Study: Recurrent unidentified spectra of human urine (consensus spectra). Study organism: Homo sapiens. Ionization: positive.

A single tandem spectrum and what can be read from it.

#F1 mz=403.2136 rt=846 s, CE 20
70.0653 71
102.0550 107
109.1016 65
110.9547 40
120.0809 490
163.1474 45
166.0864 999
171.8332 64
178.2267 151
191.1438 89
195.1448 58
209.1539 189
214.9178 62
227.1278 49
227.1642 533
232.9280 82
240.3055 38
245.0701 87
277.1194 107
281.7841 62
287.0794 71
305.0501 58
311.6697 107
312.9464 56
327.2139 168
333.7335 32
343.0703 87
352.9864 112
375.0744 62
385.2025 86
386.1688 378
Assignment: Fragments with one fitting formula: 120.0809 C8H10N+, 109.1016 C8H13+, 102.0550 C4H8NO2+, 70.0653 C4H8N+. Formula: undetermined. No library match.
